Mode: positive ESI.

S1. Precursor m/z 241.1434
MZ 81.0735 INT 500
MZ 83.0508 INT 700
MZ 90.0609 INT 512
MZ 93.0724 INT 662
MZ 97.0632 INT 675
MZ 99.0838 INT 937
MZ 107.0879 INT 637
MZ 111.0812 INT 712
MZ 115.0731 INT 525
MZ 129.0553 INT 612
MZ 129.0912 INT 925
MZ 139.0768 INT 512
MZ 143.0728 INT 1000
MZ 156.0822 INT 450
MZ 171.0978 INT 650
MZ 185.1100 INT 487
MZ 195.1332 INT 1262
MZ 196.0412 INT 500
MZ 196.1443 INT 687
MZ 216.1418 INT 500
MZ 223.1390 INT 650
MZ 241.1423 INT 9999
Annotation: Ion formula probably C13H21O4+. RT 159 s.

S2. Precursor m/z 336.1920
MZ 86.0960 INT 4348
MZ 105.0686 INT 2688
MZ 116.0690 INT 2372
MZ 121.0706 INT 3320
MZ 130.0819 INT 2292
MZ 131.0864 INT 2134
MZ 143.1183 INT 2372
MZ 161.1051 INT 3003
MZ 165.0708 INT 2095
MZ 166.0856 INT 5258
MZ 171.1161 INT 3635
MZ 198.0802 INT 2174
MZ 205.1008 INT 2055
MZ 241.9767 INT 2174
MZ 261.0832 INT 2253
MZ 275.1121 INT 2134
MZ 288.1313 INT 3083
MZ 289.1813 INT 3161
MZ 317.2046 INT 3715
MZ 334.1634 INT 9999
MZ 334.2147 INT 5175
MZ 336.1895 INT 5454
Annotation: By mass alone: 143.1183 C7H15N2O+, 86.0960 C5H12N+. Formula: undetermined. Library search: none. RT 153 s.

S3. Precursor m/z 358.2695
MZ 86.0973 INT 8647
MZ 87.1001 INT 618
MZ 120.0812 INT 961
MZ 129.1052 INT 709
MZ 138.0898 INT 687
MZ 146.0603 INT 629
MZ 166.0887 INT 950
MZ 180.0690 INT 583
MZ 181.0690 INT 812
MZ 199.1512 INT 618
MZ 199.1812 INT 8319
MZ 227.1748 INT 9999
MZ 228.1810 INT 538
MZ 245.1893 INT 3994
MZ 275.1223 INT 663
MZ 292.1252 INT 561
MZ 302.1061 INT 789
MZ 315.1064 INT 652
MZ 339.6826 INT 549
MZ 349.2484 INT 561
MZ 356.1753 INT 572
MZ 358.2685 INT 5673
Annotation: C18H36N3O4+; most likely C18H35N3O4 as [M+H]+. No structure assigned. This scan alone may not settle the call. RT 154 s.
Ranked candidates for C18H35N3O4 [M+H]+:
0.13 Leu-leu-leu, CC(C)CC(N)C(=O)NC(CC(C)C)C(=O)NC(CC(C)C)C(=O)O
0.03 Ile-Ile-Ile, CCC(C)C(N)C(=O)NC(C(=O)NC(C(=O)O)C(C)CC)C(C)CC
0.84 none of these
Peak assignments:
358.2685 C18H36N3O4+ precursor
245.1893 C17H25O+
227.1748 C12H23N2O2+
199.1812 C11H23N2O+
146.0603 C9H8NO+
120.0812 C8H10N+
86.0973 C5H12N+

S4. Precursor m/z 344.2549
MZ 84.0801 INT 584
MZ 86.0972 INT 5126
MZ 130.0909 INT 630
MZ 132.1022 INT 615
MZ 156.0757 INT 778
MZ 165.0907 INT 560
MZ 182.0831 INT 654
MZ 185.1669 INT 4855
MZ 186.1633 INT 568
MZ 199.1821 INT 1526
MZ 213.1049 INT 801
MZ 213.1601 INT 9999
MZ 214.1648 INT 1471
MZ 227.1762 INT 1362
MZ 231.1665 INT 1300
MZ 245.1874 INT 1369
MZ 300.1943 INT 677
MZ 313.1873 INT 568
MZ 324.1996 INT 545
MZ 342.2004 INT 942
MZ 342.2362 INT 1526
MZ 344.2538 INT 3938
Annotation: C17H34N3O4+; most likely C17H33N3O4 as [M+H]+. No structure assigned. This scan alone may not settle the call. RT 144 s.
Peak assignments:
344.2538 C17H34N3O4+ precursor
227.1762 C12H23N2O2+
213.1601 C11H21N2O2+
165.0907 C10H13O2+
132.1022 C6H14NO2+
86.0972 C5H12N+
84.0801 C5H10N+

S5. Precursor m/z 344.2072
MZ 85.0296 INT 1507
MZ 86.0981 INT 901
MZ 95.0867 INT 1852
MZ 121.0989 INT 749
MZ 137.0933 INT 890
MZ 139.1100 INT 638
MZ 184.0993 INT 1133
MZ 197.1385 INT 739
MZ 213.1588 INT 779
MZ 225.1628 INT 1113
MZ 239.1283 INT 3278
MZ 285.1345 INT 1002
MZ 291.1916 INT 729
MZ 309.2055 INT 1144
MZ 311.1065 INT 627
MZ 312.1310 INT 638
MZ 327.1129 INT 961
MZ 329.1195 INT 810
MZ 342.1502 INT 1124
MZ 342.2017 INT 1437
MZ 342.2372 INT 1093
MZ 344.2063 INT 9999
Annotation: Ion formula probably C17H30NO6+. This spectrum alone may not be enough to confirm it. RT 156 s.

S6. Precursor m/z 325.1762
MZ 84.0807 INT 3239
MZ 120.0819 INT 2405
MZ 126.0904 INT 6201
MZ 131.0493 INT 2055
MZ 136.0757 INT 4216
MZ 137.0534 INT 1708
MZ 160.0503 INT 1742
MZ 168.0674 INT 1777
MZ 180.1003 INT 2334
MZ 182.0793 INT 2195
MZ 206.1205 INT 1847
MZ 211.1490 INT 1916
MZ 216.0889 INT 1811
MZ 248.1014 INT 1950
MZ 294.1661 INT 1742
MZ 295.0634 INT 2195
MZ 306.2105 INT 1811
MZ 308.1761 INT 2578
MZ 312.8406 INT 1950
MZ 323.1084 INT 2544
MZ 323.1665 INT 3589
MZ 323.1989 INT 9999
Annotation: By mass alone: 136.0757 C8H10NO+, 84.0807 C5H10N+. Formula: undetermined. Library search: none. RT 146 s.

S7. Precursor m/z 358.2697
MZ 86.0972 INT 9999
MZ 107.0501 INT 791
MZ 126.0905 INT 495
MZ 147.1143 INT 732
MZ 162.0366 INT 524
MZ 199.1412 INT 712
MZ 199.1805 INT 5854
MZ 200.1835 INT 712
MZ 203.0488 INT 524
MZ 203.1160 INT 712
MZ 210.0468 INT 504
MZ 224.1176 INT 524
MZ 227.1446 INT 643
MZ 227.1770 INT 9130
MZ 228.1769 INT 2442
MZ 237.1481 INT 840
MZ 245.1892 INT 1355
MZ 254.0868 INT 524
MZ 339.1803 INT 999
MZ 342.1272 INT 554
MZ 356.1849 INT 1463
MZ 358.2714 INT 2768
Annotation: C18H36N3O4+; most likely C18H35N3O4 as [M+H]+. No structure assigned. This scan alone may not settle the call. RT 155 s.
Ranked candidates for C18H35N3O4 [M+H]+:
0.13 Leu-leu-leu, CC(C)CC(N)C(=O)NC(CC(C)C)C(=O)NC(CC(C)C)C(=O)O
0.03 Ile-Ile-Ile, CCC(C)C(N)C(=O)NC(C(=O)NC(C(=O)O)C(C)CC)C(C)CC
0.84 none of these
Peak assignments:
358.2714 C18H36N3O4+ precursor
245.1892 C17H25O+
199.1805 C11H23N2O+
126.0905 C7H12NO+
107.0501 C7H7O+
86.0972 C5H12N+

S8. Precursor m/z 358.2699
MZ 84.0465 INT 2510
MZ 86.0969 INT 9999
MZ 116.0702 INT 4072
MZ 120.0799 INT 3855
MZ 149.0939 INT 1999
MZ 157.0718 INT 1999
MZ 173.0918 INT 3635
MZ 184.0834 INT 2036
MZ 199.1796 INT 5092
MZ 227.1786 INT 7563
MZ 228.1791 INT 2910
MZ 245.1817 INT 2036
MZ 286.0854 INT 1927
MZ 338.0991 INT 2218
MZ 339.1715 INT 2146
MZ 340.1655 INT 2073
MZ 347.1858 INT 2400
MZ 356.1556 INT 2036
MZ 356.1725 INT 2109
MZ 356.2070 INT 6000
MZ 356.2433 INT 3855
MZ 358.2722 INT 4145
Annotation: Ion formula probably C18H36N3O4+. RT 156 s.

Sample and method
Sample origin: Mus musculus
MS platform: Bruker impact HD (Q-TOF)
Preparation in this study: Untargeted LC-MS/MS on a Bruker impact HD Q-TOF of extracts from maternal and fetal tissues, serum, urine, feces and cecal content.
Time: embryonic day 17.5
Material: cecum
Study: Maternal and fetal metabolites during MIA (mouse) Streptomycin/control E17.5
